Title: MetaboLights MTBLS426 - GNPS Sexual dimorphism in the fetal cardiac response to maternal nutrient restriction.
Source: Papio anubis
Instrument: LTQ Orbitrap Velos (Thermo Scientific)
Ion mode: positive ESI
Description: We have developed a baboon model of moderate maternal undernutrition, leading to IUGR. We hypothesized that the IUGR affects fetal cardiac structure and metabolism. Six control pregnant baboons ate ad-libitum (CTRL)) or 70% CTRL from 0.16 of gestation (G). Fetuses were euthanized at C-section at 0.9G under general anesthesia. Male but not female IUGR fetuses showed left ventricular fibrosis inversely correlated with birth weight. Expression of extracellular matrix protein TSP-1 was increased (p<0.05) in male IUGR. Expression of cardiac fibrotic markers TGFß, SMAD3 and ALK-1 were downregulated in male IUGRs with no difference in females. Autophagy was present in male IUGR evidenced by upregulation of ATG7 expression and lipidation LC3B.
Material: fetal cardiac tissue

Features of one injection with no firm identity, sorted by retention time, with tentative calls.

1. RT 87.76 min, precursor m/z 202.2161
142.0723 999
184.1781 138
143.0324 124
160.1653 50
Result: Ion formula probably C12H28NO+. Much of the strong signal is not assigned to this ion.

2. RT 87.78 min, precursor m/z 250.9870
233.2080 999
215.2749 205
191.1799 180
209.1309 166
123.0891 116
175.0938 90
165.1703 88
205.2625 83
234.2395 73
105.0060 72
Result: Likely inorganic or metal-containing ion. A better scan would help confirm this.

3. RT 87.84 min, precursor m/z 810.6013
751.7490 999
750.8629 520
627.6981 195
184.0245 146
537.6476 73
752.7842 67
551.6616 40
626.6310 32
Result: Ion formula C46H85NO8P+; adduct and structure open. A better scan would help confirm this. Much of the strong signal is not assigned to this ion.
